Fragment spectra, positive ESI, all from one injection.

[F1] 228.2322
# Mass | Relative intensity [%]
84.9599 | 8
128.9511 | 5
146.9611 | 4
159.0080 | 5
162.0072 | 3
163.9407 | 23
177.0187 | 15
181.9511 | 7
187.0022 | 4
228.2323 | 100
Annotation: Tentative composition C14H30NO+. This spectrum alone may not be enough to confirm it. RT = 178 s

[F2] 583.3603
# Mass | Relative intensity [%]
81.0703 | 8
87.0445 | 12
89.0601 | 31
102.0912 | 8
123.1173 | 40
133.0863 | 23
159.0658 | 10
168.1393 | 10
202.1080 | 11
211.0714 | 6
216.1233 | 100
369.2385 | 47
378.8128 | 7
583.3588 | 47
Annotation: Fragments with one fitting formula: 168.1393 C10H18NO+, 133.0863 C6H13O3+, 123.1173 C9H15+, 89.0601 C4H9O2+, 87.0445 C4H7O2+, 81.0703 C6H9+. Tentative formulas, best first: C30H51N2O9+ (score 0.15, explains 93%). RT = 169 s

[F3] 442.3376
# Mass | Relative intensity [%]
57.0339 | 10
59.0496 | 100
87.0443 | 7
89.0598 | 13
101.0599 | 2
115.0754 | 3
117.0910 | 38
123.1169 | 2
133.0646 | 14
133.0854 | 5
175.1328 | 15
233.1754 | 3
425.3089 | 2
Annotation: Likely PPG (7), CC(O)COC(C)COC(C)COC(C)COC(C)COC(C)COC(C)CO (C21H44O8, [M+NH4]+). Likely class: Organooxygen compounds. RT = 182 s.
Ranked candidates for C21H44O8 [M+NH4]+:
  PPG (7), CC(O)COC(C)COC(C)COC(C)COC(C)COC(C)COC(C)CO, p=0.73
  CC(O)COCC(C)OCC(C)OCC(C)OCC(C)OCC(C)OCC(C)O, p=0.03
  other, p=0.24
Peak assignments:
  57.0339 C3H5O+
  59.0496 C3H7O+
  87.0443 C4H7O2+
  89.0598 C4H9O2+
  117.0910 C6H13O2+
  133.0646 C9H9O+
  133.0854 C6H13O3+
  175.1328 C9H19O3+

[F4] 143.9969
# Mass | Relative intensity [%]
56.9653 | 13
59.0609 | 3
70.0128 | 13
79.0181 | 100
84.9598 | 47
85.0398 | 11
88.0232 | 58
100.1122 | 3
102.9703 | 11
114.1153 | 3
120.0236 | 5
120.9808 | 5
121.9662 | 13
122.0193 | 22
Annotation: Fragments with one fitting formula: 79.0181 C5H3O+. RT = 183 s

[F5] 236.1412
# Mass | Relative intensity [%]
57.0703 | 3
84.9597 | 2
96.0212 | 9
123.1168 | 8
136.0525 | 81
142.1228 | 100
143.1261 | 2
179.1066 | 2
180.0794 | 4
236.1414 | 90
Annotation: Tentative composition C11H23ClNO2+. A better scan would help confirm this. RT = 175 s.
Ranked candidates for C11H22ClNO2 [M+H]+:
  CC1(C)CC(O)CC(C)(C)N1OCCCl (in silico), p=0.12
  other, p=0.88
Peak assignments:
  96.0212 C2H7ClNO+
  123.1168 C9H15+
  136.0525 C5H11ClNO+
  142.1228 C8H16NO+ (loss of C3H7ClO)
  180.0794 C7H15ClNO2+ (loss of C4H8)
  236.1414 C11H23ClNO2+ (precursor)

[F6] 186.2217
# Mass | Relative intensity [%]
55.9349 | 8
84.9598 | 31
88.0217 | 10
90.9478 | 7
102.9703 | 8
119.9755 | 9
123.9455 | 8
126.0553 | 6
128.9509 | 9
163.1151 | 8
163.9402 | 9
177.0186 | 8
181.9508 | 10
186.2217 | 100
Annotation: Tentative composition C12H28N+. This spectrum alone may not be enough to confirm it. RT = 168 s

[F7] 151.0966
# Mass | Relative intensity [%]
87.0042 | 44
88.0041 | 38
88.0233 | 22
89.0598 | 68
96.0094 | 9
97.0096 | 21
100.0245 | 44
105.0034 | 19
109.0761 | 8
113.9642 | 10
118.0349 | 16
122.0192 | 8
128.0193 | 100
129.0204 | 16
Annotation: Composition C6H15O4+; not identified further. Some main peaks are unassigned, so the spectrum may be mixed. RT = 175 s

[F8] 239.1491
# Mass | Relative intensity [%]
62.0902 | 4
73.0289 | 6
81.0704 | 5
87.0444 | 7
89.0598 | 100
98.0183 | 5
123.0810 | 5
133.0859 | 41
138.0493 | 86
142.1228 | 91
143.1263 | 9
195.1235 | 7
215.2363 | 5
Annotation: Tentatively pentaethylene glycol, OCCOCCOCCOCCOCCO (C10H22O6, [M+H]+). RT = 174 s

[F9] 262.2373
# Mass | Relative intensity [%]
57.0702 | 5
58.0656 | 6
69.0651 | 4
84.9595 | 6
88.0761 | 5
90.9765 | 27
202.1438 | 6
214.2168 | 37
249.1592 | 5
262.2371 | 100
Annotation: Tentative composition C14H32NO3+. A better scan would help confirm this. RT = 185 s.
Peak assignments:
  57.0702 C4H9+
  58.0656 C3H8N+
  88.0761 C4H10NO+
  214.2168 C13H28NO+ (loss of CH4O2)
  262.2371 C14H32NO3+ (precursor)

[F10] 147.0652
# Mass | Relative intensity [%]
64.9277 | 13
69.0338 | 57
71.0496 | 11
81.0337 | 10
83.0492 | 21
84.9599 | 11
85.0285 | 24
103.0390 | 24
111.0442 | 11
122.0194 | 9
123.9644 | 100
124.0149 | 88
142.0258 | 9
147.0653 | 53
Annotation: Composition C6H11O4+; not identified further. RT = 186 s

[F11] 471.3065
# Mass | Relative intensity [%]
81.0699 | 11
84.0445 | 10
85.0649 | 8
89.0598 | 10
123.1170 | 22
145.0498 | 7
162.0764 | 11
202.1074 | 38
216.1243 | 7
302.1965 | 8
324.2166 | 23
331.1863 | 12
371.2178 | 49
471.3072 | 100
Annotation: Tentative composition C24H43N2O7+. RT = 181 s.
Peak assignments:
  81.0699 C6H9+
  84.0445 C4H6NO+
  85.0649 C5H9O+
  123.1170 C9H15+
  145.0498 C6H9O4+
  162.0764 C6H12NO4+
  202.1074 C9H16NO4+
  216.1243 C10H18NO4+
  302.1965 C15H28NO5+
  324.2166 C18H30NO4+
  331.1863 C15H27N2O6+
  371.2178 C18H31N2O6+
  471.3072 C24H43N2O7+ (precursor)

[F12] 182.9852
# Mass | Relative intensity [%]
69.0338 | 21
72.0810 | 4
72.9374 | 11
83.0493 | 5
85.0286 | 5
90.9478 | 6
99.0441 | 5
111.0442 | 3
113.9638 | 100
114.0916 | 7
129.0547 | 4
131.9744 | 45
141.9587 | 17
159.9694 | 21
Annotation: Likely inorganic or metal-containing ion. RT = 178 s

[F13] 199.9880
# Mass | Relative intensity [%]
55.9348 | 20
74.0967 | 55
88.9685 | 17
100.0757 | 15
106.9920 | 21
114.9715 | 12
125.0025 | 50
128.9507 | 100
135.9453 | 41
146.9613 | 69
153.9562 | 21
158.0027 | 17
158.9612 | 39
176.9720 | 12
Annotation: Likely inorganic or metal-containing ion. RT = 186 s

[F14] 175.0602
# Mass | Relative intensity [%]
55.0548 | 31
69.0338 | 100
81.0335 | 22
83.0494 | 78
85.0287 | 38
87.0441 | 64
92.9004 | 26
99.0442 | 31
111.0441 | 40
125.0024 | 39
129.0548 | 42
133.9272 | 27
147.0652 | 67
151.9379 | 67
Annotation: Ion C7H11O5+, likely [M+H]+ of C7H10O5; structure open. RT = 180 s.
Ranked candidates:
  O=COC1COC2C(O)COC12 as [M+H]+, p=0.41
  [2-(3,4-dihydroxyoxolan-2-yl)-2-hydroxyethyl] formate, O=COCC(O)C1OCC(O)C1O as [M+H-H2O]+, p=0.06
  3,5,10,11-tetraoxatricyclo[6.2.1.02,6]undecan-7-ol, OC1C2COC(O2)C2OCOC12 as [M+H]+, p=0.06
  other, p=0.47
Peak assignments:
  55.0548 C4H7+
  69.0338 C4H5O+
  81.0335 C5H5O+ (loss of C2H6O4)
  83.0494 C5H7O+ (loss of C2H4O4)
  85.0287 C4H5O2+ (loss of C3H6O3)
  87.0441 C4H7O2+ (loss of C3H4O3)
  99.0442 C5H7O2+ (loss of C2H4O3)
  111.0441 C6H7O2+ (loss of CH2O2 + H2O)
  129.0548 C6H9O3+ (loss of CH2O2)
  147.0652 C6H11O4+ (loss of CO)

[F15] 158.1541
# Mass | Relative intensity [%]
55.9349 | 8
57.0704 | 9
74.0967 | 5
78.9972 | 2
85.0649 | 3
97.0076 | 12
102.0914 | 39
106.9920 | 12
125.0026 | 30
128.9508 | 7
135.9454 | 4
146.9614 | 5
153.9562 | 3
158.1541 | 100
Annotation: Composition C9H20NO+; not identified further. RT = 170 s

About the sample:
Mass spectrometer: Q Exactive
Run type: blank
Method: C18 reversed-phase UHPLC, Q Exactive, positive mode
Study: EMP 500 Metabolomics
Accession: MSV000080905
